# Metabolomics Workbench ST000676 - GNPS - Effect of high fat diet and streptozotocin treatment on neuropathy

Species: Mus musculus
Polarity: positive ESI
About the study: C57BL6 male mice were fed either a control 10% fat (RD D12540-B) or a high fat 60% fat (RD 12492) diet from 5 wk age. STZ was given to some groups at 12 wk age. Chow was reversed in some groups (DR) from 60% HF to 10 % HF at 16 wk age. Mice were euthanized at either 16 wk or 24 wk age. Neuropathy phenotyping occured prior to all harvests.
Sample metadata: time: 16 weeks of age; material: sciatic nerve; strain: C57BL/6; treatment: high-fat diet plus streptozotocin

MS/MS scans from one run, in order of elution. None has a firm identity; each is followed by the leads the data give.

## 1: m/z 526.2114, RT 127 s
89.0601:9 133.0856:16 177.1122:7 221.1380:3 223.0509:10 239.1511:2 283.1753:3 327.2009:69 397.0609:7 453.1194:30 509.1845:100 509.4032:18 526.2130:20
Mass differences fit NH3 to 509.1845. Small ions: 89.0601 C4H9O2+.

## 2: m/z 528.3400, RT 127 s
89.0593:2 91.0638:1 104.1065:3[C5H14NO+] 133.0861:5 134.0896:2 135.0883:1 177.1108:2 178.1220:1 224.0548:1 327.2010:7 328.2057:12[C17H31NO3P+] 329.2050:12 454.1227:2 455.1202:5 458.1649:1 467.2586:1 469.2676:38[C23H43NaO6P+ (loss of C3H9N)] 470.3426:1 472.1094:1 485.2650:1 493.4043:2 510.1920:1 511.1839:19 511.4144:9 526.6655:1 526.7577:1 528.3417:100[C26H52NNaO6P+ (precursor)]
Best ion formula, uncertain: C26H52NNaO6P+. A better scan would help confirm this.

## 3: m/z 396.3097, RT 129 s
119.0856:7[C9H11+] 121.1011:6[C9H13+] 131.0856:8[C10H11+] 133.0991:10 135.1155:5[C10H15+] 143.0864:5[C11H11+] 145.1007:7[C11H13+] 147.1164:6[C11H15+] 157.1004:7[C12H13+] 161.0939:4 161.1330:5[C12H17+] 171.1164:9[C13H15+] 175.1467:10[C13H19+] 185.1324:9[C14H17+] 187.1459:6 189.1631:12[C14H21+] 195.1226:12 196.1258:13[C15H16+•] 197.1256:17 199.1456:5 203.1800:17[C15H23+] 213.1658:5 215.1736:5 223.1312:6[C13H19O3+] 245.2277:9[C18H29+] 259.2419:6[C19H31+] 269.2254:39[C20H29+] 287.2365:62[C20H31O+] 295.1958:38 305.2451:11[C20H33O2+ (loss of C3H9NO2)] 355.2177:9 361.2692:20 378.3256:8 379.2838:100[C23H39O4+ (loss of NH3)] 379.3213:31 396.3128:52[C23H42NO4+ (precursor)]
Tentatively the lipid MG 20:4 (C23H38O4, [M+NH4]+).
